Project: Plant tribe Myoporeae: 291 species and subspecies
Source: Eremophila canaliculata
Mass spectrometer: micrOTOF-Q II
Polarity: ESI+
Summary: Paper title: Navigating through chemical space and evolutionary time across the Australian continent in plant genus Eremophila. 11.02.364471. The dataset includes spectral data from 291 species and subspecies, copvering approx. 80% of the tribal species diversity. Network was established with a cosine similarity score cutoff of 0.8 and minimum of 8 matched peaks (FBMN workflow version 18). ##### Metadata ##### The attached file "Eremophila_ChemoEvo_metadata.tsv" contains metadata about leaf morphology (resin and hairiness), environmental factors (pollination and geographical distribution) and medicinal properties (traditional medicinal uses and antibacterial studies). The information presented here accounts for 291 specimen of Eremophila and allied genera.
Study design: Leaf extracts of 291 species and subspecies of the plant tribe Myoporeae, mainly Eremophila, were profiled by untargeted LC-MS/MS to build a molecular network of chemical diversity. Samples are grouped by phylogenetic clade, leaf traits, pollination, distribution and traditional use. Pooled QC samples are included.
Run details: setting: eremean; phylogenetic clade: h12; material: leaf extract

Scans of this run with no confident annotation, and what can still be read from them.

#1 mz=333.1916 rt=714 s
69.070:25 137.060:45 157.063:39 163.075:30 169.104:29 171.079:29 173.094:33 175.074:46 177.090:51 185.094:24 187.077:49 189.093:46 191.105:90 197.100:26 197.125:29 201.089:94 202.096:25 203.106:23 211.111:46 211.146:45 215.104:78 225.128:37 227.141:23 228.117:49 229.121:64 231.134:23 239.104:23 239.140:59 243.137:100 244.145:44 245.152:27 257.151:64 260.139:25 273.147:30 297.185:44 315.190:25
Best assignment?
Probably not a sample metabolite as such: calcium adduct ion, CaC15H33O5+.

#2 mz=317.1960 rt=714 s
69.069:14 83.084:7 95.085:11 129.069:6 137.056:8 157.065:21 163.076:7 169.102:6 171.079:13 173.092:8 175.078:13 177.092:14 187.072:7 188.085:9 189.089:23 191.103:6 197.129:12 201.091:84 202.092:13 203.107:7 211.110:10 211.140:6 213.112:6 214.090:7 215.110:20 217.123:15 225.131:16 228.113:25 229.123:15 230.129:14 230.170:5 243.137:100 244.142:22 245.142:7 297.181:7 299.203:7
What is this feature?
Probably not a sample metabolite as such: calcium adduct ion, CaC11H32N3O3Na+.

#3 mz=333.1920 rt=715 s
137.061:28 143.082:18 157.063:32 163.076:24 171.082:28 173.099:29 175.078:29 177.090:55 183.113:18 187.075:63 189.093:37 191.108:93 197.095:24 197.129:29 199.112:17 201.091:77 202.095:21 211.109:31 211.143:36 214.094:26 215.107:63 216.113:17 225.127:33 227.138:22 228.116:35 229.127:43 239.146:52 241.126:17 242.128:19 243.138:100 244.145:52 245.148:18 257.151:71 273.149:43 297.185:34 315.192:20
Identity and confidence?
Probably not a sample metabolite as such: calcium adduct ion, CaC15H33O5+.

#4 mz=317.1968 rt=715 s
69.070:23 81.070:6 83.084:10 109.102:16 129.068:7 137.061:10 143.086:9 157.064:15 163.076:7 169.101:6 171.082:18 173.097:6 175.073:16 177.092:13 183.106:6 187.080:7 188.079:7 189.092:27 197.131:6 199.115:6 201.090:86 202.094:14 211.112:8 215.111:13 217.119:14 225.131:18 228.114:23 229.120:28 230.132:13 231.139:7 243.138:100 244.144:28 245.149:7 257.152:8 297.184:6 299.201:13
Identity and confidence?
Probably not a sample metabolite as such: calcium adduct ion, CaC11H32N3O3Na+.

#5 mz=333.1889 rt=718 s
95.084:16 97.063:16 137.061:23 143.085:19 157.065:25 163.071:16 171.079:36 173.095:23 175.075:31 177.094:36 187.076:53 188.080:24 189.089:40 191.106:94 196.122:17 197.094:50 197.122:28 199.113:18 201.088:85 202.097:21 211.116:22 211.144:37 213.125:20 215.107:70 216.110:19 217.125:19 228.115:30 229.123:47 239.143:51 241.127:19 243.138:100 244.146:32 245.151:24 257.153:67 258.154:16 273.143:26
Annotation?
Probably not a sample metabolite as such: calcium adduct ion, CaC15H33O5+.

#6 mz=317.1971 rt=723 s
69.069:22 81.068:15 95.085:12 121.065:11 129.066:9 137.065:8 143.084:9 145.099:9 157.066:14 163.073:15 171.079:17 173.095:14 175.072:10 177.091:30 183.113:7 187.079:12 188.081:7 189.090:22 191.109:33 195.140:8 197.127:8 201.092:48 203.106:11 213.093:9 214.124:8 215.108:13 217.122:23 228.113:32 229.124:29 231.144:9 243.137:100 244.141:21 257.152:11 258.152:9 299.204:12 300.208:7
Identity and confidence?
Probably not a sample metabolite as such: calcium adduct ion, CaC14H33N2OS+.

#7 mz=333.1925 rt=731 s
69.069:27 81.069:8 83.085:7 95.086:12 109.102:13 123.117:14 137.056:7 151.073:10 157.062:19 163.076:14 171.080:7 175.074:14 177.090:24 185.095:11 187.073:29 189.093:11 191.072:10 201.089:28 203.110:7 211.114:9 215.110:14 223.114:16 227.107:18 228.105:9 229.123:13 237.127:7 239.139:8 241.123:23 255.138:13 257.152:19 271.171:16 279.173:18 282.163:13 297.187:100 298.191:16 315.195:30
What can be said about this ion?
Probably not a sample metabolite as such: calcium adduct ion, CaC16H34O2Cl+.

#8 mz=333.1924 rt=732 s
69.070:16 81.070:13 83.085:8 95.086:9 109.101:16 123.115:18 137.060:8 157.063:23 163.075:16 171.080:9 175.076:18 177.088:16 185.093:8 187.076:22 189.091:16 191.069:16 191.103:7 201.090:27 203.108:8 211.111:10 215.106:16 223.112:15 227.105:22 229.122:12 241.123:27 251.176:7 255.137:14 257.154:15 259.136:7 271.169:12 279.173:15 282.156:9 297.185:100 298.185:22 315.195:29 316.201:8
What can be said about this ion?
Probably not a sample metabolite as such: calcium adduct ion, CaC16H34O2Cl+.

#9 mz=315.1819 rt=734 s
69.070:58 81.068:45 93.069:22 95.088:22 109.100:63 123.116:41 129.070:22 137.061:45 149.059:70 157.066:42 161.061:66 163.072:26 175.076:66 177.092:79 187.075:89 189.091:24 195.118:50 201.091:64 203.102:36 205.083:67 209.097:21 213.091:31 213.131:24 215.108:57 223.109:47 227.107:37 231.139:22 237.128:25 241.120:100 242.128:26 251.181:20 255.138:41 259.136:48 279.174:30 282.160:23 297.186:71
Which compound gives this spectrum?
Probably not a sample metabolite as such: calcium adduct ion, CaC15H31O4+.

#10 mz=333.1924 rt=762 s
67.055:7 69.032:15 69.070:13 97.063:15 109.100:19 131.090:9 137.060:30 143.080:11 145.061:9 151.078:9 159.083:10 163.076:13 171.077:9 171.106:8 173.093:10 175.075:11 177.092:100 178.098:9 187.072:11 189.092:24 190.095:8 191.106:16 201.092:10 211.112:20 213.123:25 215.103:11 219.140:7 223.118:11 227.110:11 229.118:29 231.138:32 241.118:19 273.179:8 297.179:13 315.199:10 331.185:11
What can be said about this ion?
Probably not a sample metabolite as such: calcium adduct ion, CaC13H31N3O4+.

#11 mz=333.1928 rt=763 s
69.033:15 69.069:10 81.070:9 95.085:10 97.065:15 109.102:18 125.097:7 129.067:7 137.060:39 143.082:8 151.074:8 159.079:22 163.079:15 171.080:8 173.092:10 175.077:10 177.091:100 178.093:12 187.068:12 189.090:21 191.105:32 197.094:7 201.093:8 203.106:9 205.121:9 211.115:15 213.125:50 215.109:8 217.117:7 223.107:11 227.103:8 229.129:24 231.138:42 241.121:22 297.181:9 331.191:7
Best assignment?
Probably not a sample metabolite as such: calcium adduct ion, CaC13H31N3O4+.

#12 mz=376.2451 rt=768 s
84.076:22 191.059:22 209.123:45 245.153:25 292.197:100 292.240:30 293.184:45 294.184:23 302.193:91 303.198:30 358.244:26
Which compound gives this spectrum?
Best ion formula, uncertain: C22H34NO4+. A better scan would help confirm this.

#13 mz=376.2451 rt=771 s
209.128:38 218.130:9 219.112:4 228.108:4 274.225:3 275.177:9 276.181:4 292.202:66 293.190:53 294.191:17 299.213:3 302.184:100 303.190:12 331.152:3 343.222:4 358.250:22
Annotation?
Best ion formula, uncertain: C22H34NO4+. A better scan would help confirm this.
Fragment ions: 275.177 = C21H23+ | 293.190 = C21H25O+ loss of CH9NO3

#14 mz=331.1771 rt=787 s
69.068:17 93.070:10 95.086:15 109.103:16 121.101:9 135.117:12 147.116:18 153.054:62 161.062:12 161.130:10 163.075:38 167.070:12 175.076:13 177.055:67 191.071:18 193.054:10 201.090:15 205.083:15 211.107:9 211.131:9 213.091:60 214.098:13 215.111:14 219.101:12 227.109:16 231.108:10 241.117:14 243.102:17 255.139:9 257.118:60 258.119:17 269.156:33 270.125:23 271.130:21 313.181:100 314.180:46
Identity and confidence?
Probably not a sample metabolite as such: calcium adduct ion, CaC14H31N2O2S+.

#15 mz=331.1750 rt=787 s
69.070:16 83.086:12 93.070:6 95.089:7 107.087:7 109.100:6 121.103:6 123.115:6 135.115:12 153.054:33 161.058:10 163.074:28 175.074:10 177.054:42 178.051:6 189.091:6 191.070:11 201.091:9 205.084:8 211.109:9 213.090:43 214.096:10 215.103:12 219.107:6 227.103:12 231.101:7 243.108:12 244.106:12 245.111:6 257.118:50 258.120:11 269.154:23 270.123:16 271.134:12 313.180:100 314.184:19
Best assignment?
Probably not a sample metabolite as such: calcium adduct ion, CaC14H31N2O2S+.
